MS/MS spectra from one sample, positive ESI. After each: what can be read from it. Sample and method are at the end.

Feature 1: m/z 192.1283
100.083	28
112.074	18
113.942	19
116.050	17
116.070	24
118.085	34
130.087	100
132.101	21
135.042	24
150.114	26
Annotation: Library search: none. No formula scored well. Eluted at 0.9 min.

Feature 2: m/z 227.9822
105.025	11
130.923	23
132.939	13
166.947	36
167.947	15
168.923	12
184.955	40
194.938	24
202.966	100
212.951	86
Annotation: Likely inorganic or metal-containing ion. (p = 0.80). Eluted at 3.7 min.

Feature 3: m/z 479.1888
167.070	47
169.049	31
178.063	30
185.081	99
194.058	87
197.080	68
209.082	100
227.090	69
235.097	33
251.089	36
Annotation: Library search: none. Ranked ion formulas (unconfirmed): C22H32NaO10+ (100% of fragment height). Eluted at 8.3 min.

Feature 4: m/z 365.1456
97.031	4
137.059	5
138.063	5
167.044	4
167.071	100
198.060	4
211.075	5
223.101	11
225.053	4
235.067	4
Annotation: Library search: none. Ranked ion formulas (unconfirmed): C16H21N4O6+ (80% of fragment height). Eluted at 8.4 min.

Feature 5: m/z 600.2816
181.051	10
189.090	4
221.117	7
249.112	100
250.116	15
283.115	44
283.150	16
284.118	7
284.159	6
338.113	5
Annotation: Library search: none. Ranked ion formulas (unconfirmed): C27H47NNaO10S+ (100% of fragment height). Eluted at 8.5 min.

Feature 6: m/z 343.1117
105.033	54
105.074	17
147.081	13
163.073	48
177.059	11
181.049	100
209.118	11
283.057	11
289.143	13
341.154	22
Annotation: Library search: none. Ranked ion formulas (unconfirmed): C14H19N2O8+ (73% of fragment height). Eluted at 8.9 min.

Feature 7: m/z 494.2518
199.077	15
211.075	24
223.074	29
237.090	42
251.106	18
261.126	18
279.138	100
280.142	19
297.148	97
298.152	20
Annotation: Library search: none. Ranked ion formulas (unconfirmed): C22H41NO9P+ (100% of fragment height). Eluted at 8.9 min.

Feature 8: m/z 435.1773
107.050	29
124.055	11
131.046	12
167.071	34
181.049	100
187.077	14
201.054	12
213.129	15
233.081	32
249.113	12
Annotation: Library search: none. Ranked ion formulas (unconfirmed): C21H27N2O8+ (89% of fragment height). Eluted at 9.1 min.

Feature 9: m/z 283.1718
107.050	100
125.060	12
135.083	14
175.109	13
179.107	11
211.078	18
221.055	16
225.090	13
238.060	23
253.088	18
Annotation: Tentative composition C19H23O2+. This scan alone may not settle the call. (p = 0.55). Eluted at 9.2 min.

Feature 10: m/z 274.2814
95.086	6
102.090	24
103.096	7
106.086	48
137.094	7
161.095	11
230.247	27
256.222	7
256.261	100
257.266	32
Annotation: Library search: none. No formula scored well. Eluted at 9.3 min.

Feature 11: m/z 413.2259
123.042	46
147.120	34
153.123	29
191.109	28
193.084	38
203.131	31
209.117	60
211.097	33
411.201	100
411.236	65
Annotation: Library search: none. No formula scored well. Eluted at 9.5 min.

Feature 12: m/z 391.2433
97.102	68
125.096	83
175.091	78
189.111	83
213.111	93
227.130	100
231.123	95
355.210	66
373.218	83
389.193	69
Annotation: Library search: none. No formula scored well. Fragments with one fitting formula: 97.102 C7H13+. Eluted at 9.5 min.

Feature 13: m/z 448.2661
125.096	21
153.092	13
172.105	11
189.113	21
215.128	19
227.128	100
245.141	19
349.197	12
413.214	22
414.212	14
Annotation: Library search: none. Ranked ion formulas (unconfirmed): C20H38N3O8+ (87% of fragment height). Eluted at 9.7 min.

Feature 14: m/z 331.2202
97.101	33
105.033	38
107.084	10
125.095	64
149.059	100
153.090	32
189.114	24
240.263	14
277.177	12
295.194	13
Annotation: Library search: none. No formula scored well. Fragments with one fitting formula: 97.101 C7H13+. Eluted at 10.2 min.

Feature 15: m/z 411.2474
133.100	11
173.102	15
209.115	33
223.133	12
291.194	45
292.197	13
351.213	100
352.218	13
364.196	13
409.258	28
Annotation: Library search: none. No formula scored well. Eluted at 10.4 min.

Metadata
Study organism: Colostethus panamansis
Instrument: maXis
Medium: R2A broth
Extract: ethyl acetate
Setting: ventral skin
Title: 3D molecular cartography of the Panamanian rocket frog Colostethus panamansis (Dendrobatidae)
